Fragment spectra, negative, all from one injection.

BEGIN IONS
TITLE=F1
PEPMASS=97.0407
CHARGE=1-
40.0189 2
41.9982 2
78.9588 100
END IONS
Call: Tentative composition C4H5N2O-. Much of the strong signal is not assigned to this ion. The spectrum may be mixed. RT = 15.3 min Energy setting: 35.

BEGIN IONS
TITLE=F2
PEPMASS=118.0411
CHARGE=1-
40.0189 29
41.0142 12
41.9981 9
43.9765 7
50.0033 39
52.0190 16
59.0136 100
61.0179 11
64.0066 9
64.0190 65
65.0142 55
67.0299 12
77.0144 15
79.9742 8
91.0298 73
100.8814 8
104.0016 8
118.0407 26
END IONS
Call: Ion C6H4N3-, likely [M-H]- of C6H5N3; structure open. RT = 15.3 min Energy setting: 35.
Annotated peaks: 118.0407 = C6H4N3- (precursor); 91.0298 = C5H3N2- (HCN lost); 77.0144 = C4HN2- (C2H3N lost); 65.0142 = C3HN2- (C3H3N lost); 64.0190 = C4H2N- (C2H2N2 lost); 52.0190 = C3H2N- (C3H2N2 lost); 50.0033 = C3N- (C3H4N2 lost); 40.0189 = C2H2N- (C4H2N2 lost)
Possible structures for C6H5N3 [M-H]- (probability): 1H-imidazo[4,5-b]pyridine, c1cnc2nc[nH]c2c1: 0.07; 5H-pyrrolo[2,3-b]pyrazine, c1cnc2[nH]ccc2n1: 0.05; 6H-pyrrolo[3,4-b]pyrazine, c1cnc2c[nH]cc2n1: 0.04; 3-(1H-imidazol-5-yl)prop-2-enenitrile, N#CC=Cc1cnc[nH]1: 0.04; 5H-pyrrolo[3,2-d]pyrimidine, c1ncc2[nH]ccc2n1: 0.03; something else: 0.77

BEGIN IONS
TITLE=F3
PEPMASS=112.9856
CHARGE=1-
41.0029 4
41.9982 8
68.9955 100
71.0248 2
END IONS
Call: Ion C2F3O2-, likely [M-H]- of C2HF3O2; structure open. Likely class: Carboxylic acids and derivatives. A better scan would help confirm this. RT = 15.3 min Energy setting: 35.
Annotated peaks: 68.9955 = CF3- (CO2 lost)
Possible structures for C2HF3O2 [M-H]- (probability): Trifluoroacetic acid, O=C(O)C(F)(F)F: 0.39; 2,2-difluoro-2-hydroxyacetyl fluoride, O=C(F)C(O)(F)F: 0.09; difluoromethyl carbonofluoridate, O=C(F)OC(F)F: 0.04; something else: 0.48

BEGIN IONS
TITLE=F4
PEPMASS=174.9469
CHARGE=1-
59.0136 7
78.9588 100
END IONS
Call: Reads as inorganic or metal-containing ion. RT = 15.4 min Energy setting: 35.

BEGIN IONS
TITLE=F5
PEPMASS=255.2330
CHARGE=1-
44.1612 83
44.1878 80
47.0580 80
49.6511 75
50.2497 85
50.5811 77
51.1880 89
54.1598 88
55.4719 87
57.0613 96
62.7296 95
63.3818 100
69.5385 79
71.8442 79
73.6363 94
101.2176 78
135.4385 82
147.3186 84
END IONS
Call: Tentative composition C16H31O2-. A better scan would help confirm this. Much of the strong signal is not assigned to this ion. RT = 15.4 min Energy setting: 35.

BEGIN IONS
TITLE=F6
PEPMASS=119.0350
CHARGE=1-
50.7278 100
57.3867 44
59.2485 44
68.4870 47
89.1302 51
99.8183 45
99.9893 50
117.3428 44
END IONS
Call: Tentative composition C4H7O4-. Another ion of the same compound would help confirm this. Much of the strong signal is not assigned to this ion. RT = 15.4 min Energy setting: 35.

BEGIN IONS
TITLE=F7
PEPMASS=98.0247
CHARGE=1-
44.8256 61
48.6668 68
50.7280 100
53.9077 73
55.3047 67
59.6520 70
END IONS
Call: The ion is C4H4NO2-. A better scan would help confirm this. Much of the strong signal is not assigned to this ion. RT = 15.4 min Energy setting: 35.

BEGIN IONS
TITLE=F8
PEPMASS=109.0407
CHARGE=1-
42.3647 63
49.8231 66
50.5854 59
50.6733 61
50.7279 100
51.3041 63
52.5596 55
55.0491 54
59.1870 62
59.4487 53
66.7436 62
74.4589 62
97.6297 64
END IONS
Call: The ion is C5H5N2O-. Another ion of the same compound would help confirm this. Much of the strong signal is not assigned to this ion. RT = 15.4 min Energy setting: 35.

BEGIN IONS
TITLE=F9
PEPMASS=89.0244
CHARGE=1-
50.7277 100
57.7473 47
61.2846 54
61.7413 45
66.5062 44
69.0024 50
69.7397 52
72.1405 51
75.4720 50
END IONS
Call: The ion is C3H5O3-. A better scan would help confirm this. Much of the strong signal is not assigned to this ion. RT = 15.4 min Energy setting: 35.

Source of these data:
Organism: Homo sapiens
MS platform: Thermo Orbitrap Fusion Lumos Tribrid
Preparation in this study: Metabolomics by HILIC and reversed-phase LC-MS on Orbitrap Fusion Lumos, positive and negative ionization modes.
Treatment: untreated control
Material: CAR-T cells
Health: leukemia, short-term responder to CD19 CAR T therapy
Method: HILIC negative mode
Sample metadata: outcome: Short term responders
Project: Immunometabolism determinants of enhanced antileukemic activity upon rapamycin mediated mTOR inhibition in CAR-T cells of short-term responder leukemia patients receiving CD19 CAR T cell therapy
